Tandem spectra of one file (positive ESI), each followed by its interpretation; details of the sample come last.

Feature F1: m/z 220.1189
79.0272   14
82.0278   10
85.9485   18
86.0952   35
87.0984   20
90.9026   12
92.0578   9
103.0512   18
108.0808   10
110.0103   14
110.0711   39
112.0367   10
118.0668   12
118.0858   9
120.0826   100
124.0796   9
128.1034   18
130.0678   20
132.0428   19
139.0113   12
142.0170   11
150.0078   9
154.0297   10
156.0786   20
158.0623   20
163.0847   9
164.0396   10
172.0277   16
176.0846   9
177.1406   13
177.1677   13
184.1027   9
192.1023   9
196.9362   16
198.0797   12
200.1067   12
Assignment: Composition C9H18NO5+; not identified further. This scan alone may not settle the call. Much of the strong signal is not assigned to this ion. RT = 1.5 min

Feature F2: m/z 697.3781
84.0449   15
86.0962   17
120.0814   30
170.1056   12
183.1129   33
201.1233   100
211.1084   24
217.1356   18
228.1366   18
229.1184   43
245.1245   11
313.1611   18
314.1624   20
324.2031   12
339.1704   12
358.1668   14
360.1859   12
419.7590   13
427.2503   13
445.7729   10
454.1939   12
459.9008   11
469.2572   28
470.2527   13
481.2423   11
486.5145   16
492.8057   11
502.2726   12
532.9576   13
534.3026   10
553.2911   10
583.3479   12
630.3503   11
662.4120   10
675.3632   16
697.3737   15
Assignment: Fragments with one fitting formula: 120.0814 C8H10N+, 86.0962 C5H12N+, 84.0449 C4H6NO+. Commonly read as 120.0814 (phenylalanine immonium), 86.0962 (leucine or isoleucine immonium), 84.0449 (glutamate or glutamine fragment), though other structures fit. RT = 3.3 min

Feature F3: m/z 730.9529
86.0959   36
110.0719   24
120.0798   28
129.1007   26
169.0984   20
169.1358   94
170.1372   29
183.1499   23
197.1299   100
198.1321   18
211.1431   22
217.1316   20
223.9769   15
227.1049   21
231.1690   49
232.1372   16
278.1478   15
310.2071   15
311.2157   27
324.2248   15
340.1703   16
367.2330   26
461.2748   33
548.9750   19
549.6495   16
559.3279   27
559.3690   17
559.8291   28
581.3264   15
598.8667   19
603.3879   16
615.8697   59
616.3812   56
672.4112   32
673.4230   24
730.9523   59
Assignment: Fragments with one fitting formula: 120.0798 C8H10N+, 86.0959 C5H12N+. Commonly read as 120.0798 (phenylalanine immonium), 86.0959 (leucine or isoleucine immonium), though other structures fit. RT = 3.3 min

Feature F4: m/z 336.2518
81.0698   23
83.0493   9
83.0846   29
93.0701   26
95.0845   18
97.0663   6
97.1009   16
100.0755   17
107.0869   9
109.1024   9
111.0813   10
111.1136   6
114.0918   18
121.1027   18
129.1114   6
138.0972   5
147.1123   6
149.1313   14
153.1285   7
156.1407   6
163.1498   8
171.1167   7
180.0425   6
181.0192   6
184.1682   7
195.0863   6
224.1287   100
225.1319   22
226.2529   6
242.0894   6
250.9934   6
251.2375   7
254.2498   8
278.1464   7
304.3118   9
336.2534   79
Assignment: Likely formula C20H33NO3 ([M+H]+, ion C20H34NO3+). This scan alone may not settle the call. Confidence 0.76. RT = 6.9 min.
Annotated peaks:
- 336.2534: precursor
- 251.2375: C17H31O+
- 224.1287: C12H18NO3+
- 171.1167: C13H15+
- 114.0918: C6H12NO+
- 111.0813: C7H11O+
- 100.0755: C5H10NO+
- 97.1009: C7H13+
- 93.0701: C7H9+
- 83.0846: C6H11+
- 83.0493: C5H7O+
- 81.0698: C6H9+
Chance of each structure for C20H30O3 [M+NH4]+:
- Oxymesterone, CC12CCC(=O)C(O)=C1CCC1C2CCC2(C)C1CCC2(C)O 0.12
- not listed 0.88

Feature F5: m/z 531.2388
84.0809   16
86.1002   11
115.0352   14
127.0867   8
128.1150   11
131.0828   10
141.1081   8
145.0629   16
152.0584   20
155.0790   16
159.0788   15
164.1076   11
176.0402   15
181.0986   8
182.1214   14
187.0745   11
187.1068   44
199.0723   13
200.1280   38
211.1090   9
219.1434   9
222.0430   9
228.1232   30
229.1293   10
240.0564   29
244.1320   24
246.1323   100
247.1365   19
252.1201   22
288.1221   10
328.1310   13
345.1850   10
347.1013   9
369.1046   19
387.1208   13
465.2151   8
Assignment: Fragments with one fitting formula: 164.1076 C10H14NO+, 84.0809 C5H10N+. Commonly read as 84.0809 (lysine or pipecolate immonium), though other structures fit. RT = 1.2 min

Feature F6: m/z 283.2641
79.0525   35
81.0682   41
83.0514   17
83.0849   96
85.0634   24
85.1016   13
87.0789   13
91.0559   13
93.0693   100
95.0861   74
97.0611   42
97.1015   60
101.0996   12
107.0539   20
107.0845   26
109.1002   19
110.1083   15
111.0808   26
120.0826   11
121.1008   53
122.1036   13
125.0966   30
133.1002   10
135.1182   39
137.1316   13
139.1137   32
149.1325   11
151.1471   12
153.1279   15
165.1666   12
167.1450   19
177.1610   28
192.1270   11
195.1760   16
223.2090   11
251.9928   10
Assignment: Candidate ion formulas, none certain: C18H35O2+ (score 0.60, explains 52%). The first would be C18H34O2 as [M+H]+. Assuming C18H35O2+: fragment formulas: 153.1279 C10H17O+, 151.1471 C11H19+, 149.1325 C11H17+, 137.1316 C10H17+, 133.1002 C10H13+, 125.0966 C8H13O+, 121.1008 C9H13+, 111.0808 C7H11O+, 109.1002 C8H13+, 107.0845 C8H11+, 97.1015 C7H13+, 95.0861 C7H11+, 93.0693 C7H9+, 85.1016 C6H13+, 83.0849 C6H11+. RT = 6.6 min

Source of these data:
Organism: Clostridium symbiosum
Acquired on: maXis
Study design: Human-associated bacterial isolates (about 200 strains) were cultured anaerobically in two media containing bile salts, with uninoculated media controls and extraction blanks. The study asks which conjugated bile acids the bacteria produce.
Extract: methanol
Medium: fecal culture medium with bile salts
Material: bacterial culture
Method: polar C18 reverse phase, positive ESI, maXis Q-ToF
Strain: Clostridium symbiosum WAL_14673
Time: 72 h anaerobic incubation
Data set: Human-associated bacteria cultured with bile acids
